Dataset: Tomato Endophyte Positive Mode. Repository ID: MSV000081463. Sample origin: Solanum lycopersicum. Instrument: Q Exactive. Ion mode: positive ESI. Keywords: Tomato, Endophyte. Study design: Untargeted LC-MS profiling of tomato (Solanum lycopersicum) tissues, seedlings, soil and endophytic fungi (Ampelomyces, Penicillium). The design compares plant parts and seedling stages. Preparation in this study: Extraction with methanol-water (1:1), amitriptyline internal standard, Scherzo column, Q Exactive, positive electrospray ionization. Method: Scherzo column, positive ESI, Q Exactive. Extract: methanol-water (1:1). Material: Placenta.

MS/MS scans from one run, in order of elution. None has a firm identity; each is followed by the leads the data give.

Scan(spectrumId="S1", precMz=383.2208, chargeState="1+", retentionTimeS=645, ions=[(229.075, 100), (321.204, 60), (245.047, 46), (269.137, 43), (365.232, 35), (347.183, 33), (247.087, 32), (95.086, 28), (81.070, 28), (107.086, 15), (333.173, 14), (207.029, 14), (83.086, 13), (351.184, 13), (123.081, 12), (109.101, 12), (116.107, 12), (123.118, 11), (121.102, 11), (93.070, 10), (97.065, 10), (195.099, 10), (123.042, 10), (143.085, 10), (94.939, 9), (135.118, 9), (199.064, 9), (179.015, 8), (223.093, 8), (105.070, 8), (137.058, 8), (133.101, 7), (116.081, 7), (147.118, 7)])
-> Composition C24H31O4+; not identified further. This scan alone may not settle the call.

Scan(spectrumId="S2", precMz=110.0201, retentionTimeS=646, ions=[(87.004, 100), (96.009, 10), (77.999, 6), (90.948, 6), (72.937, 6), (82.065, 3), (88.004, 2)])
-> Probably not a sample metabolite as such: magnesium adduct ion, MgC2H4N3O+. This scan alone may not settle the call. (p = 0.90)

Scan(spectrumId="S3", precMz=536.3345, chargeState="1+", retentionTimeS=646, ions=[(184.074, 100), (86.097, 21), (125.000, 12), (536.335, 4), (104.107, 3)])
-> Ion C26H51NO8P+, likely [M+H]+ of C26H50NO8P; structure open. Class: Glycerophospholipids. (p = 0.88).
Annotated peaks: 86.097 C5H12N+; 125.000 C2H6O4P+; 184.074 C5H15NO4P+; 536.335 precursor

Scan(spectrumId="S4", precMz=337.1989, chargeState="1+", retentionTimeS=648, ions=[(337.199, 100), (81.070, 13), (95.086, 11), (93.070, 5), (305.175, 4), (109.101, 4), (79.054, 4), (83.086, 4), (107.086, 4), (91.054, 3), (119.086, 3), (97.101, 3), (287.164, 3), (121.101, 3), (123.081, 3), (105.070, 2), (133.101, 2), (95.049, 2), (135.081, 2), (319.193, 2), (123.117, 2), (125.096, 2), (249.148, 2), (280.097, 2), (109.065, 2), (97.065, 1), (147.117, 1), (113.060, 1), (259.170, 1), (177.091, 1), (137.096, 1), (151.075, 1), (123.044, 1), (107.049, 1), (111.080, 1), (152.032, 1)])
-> Tentative composition C17H30NaO5+. (p = 0.54).
Annotated peaks: 79.054 C6H7+; 81.070 C6H9+; 83.086 C6H11+; 91.054 C7H7+; 93.070 C7H9+; 95.049 C6H7O+; 95.086 C7H11+; 97.065 C6H9O+; 97.101 C7H13+; 105.070 C8H9+; 107.049 C7H7O+; 107.086 C8H11+; 109.065 C7H9O+; 109.101 C8H13+; 111.080 C7H11O+; 113.060 C6H9O2+; 119.086 C9H11+; 121.101 C9H13+; 123.044 C7H7O2+; 123.081 C8H11O+; 123.117 C9H15+; 125.096 C8H13O+; 133.101 C10H13+; 135.081 C9H11O+; 137.096 C9H13O+; 147.117 C11H15+; 151.075 C9H11O2+; 177.091 C11H13O2+; 249.148 C15H21O3+; 259.170 C17H23O2+; 337.199 precursor

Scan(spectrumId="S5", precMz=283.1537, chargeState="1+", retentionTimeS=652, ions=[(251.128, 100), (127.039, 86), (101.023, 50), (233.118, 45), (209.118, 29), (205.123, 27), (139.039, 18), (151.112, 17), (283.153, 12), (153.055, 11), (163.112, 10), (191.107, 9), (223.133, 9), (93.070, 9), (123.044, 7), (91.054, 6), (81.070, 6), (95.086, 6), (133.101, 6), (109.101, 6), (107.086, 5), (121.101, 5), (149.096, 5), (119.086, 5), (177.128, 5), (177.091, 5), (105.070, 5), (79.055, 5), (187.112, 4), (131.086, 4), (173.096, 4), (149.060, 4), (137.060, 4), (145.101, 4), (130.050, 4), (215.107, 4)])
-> Ion C15H23O5+, likely [M+H]+ of C15H22O5; structure open. (p = 0.90).
Annotated peaks: 79.055 C6H7+; 81.070 C6H9+; 91.054 C7H7+; 93.070 C7H9+; 95.086 C7H11+; 101.023 C4H5O3+; 105.070 C8H9+; 107.086 C8H11+; 109.101 C8H13+; 119.086 C9H11+; 121.101 C9H13+; 123.044 C7H7O2+; 127.039 C6H7O3+; 131.086 C10H11+; 133.101 C10H13+; 137.060 C8H9O2+; 139.039 C7H7O3+; 145.101 C11H13+; 149.060 C9H9O2+; 149.096 C10H13O+; 151.112 C10H15O+; 153.055 C8H9O3+; 163.112 C11H15O+; 173.096 C12H13O+; 177.091 C11H13O2+; 177.128 C12H17O+; 187.112 C13H15O+; 191.107 C12H15O2+; 205.123 C13H17O2+; 209.118 C12H17O3+; 223.133 C13H19O3+; 233.118 C14H17O3+; 251.128 C14H19O4+; 283.153 precursor

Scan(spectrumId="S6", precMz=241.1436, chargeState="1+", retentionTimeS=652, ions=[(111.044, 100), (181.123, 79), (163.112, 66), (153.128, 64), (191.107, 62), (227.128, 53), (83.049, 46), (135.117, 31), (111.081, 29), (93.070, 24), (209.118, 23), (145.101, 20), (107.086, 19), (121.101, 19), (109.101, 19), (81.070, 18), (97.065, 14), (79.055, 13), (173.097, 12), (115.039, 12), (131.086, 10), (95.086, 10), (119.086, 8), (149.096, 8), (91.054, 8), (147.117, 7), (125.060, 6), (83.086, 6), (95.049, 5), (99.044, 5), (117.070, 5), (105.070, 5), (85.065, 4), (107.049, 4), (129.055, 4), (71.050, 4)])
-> Ion C13H21O4+, likely [M+H]+ of C13H20O4; structure open. (p = 0.72).
Annotated peaks: 79.055 C6H7+; 81.070 C6H9+; 83.049 C5H7O+; 83.086 C6H11+; 85.065 C5H9O+; 91.054 C7H7+; 93.070 C7H9+; 95.049 C6H7O+; 95.086 C7H11+; 97.065 C6H9O+; 99.044 C5H7O2+; 105.070 C8H9+; 107.049 C7H7O+; 107.086 C8H11+; 109.101 C8H13+; 111.044 C6H7O2+; 111.081 C7H11O+; 115.039 C5H7O3+; 117.070 C9H9+; 119.086 C9H11+; 121.101 C9H13+; 125.060 C7H9O2+; 129.055 C6H9O3+; 131.086 C10H11+; 135.117 C10H15+; 145.101 C11H13+; 147.117 C11H15+; 149.096 C10H13O+; 153.128 C10H17O+; 163.112 C11H15O+; 173.097 C12H13O+; 181.123 C11H17O2+; 191.107 C12H15O2+; 209.118 C12H17O3+; 227.128 C12H19O4+
Ranked candidates for C13H20O4 [M+H]+: 9% methyl 7-(3-hydroxy-5-oxocyclopenten-1-yl)heptanoate, COC(=O)CCCCCCC1=CC(O)CC1=O; 9% methyl 7-(2,5-dioxocyclopentyl)heptanoate, COC(=O)CCCCCCC1C(=O)CCC1=O; 4% methyl 7-(2-methyl-5-oxo-2H-furan-4-yl)heptanoate, COC(=O)CCCCCCC1=CC(C)OC1=O; 4% methyl 7-(4-hydroxy-5-oxocyclopenten-1-yl)heptanoate, COC(=O)CCCCCCC1=CCC(O)C1=O; 74% not listed

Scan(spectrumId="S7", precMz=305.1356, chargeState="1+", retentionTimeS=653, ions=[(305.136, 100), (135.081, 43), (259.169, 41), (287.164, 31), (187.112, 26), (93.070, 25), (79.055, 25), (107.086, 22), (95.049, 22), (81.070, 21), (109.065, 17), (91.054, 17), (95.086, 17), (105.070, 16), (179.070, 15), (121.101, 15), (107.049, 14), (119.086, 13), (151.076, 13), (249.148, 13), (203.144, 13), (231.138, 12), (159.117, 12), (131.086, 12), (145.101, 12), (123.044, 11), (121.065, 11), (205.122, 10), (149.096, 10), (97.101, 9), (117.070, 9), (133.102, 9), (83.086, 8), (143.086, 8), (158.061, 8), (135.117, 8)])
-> Tentative composition C15H22NaO5+. Another ion of the same compound would help confirm this. (p = 0.89).
Annotated peaks: 79.055 C6H7+; 81.070 C6H9+; 83.086 C6H11+; 91.054 C7H7+; 93.070 C7H9+; 95.049 C6H7O+; 95.086 C7H11+; 97.101 C7H13+; 105.070 C8H9+; 107.049 C7H7O+; 107.086 C8H11+; 109.065 C7H9O+; 117.070 C9H9+; 119.086 C9H11+; 121.065 C8H9O+; 121.101 C9H13+; 123.044 C7H7O2+; 131.086 C10H11+; 133.102 C10H13+; 135.081 C9H11O+; 135.117 C10H15+; 143.086 C11H11+; 145.101 C11H13+; 149.096 C10H13O+; 151.076 C9H11O2+; 159.117 C12H15+; 179.070 C10H11O3+; 187.112 C13H15O+; 203.144 C14H19O+; 205.122 C13H17O2+; 231.138 C15H19O2+; 305.136 precursor

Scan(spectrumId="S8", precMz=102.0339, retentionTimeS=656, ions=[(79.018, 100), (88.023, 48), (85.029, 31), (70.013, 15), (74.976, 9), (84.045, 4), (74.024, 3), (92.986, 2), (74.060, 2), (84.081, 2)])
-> Unknown.

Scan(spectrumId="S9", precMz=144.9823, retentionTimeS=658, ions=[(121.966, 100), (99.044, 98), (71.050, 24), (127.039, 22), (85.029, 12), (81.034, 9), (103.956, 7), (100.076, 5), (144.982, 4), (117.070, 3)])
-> Reads as inorganic or metal-containing ion. This scan alone may not settle the call. (p = 0.78)

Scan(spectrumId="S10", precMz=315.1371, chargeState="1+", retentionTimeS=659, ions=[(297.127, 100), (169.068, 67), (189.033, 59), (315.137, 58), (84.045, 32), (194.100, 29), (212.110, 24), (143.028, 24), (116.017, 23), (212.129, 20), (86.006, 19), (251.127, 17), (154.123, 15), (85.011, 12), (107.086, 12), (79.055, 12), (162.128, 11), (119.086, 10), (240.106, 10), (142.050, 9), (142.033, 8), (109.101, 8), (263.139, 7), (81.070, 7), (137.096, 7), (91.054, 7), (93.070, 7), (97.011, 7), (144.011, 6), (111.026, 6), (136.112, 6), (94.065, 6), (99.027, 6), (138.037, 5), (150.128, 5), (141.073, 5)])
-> Losses from the precursor: H2O to 297.127. Tentative formulas, best first: C14H23N2O4S+ (score 0.84, explains 100%). Top candidate: [M+H]+ of C14H22N2O4S. Under C14H23N2O4S+: main product ions: 297.127 C14H21N2O3S+, 263.139 C14H19N2O3+, 251.127 C14H19O4+, 240.106 C12H18NO2S+, 212.129 C11H18NO3+, 212.110 C11H18NOS+, 194.100 C11H16NS+, 189.033 C6H9N2O3S+, 169.068 C9H13OS+, 162.128 C11H16N+, 154.123 C9H16NO+, 150.128 C10H16N+, 144.011 C5H6NO2S+, 143.028 C5H7N2OS+, 142.050 C6H8NO3+, 142.033 C6H8NOS+, 141.073 C8H13S+, 138.037 C7H8NS+, 137.096 C9H13O+, 136.112 C9H14N+, 119.086 C9H11+, 116.017 C4H6NOS+, 111.026 C6H7S+, 109.101 C8H13+, 107.086 C8H11+, 99.027 C5H7S+, 97.011 C5H5S+, 94.065 C6H8N+, 93.070 C7H9+, 91.054 C7H7+, 86.006 C3H4NS+, 85.011 C4H5S+, 84.045 C4H6NO+, 81.070 C6H9+, 79.055 C6H7+.

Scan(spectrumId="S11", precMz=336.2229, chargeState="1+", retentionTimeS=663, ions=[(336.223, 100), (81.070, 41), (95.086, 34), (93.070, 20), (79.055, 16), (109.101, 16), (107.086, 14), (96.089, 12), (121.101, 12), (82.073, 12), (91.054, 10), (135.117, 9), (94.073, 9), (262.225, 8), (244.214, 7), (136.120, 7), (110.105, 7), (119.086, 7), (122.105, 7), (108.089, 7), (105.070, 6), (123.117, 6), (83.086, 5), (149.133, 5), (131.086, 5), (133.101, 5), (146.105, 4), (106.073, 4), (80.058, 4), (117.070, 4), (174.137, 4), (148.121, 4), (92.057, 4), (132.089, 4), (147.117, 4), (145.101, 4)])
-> Ion C18H32NaO4+, likely [M+Na]+ of C18H32O4; structure open. What was isolated is the M+1 isotope of that ion. (p = 0.85)

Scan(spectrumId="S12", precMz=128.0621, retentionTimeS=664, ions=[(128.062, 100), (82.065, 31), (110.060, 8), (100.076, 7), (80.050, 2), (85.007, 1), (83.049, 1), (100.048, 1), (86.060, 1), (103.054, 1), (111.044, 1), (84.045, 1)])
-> Not annotated.

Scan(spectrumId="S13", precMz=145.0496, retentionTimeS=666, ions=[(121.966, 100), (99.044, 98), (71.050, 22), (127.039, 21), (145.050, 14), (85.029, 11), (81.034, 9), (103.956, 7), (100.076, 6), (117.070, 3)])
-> Composition C6H9O4+; not identified further. (p = 1.00).
Annotated peaks: 71.050 C4H7O+; 81.034 C5H5O+; 85.029 C4H5O2+; 99.044 C5H7O2+; 127.039 C6H7O3+; 145.050 precursor

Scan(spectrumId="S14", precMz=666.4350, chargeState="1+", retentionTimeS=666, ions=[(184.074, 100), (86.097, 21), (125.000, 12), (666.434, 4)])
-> Tentatively the lipid PC 25:1;O2 (C33H64NO10P, [M+H]+). (p = 0.70).
Annotated peaks: 86.097 C5H12N+; 125.000 C2H6O4P+; 184.074 C5H15NO4P+; 666.434 precursor

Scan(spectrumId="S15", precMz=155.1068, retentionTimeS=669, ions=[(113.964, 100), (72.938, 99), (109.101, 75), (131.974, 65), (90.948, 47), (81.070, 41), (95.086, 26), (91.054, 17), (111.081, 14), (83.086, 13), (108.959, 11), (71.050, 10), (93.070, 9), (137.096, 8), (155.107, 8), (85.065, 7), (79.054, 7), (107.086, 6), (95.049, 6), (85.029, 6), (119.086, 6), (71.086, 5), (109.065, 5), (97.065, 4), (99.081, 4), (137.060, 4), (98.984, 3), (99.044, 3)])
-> Ion C9H15O2+, likely [M+H]+ of C9H14O2; structure open. Much of the strong signal is not assigned to this ion.
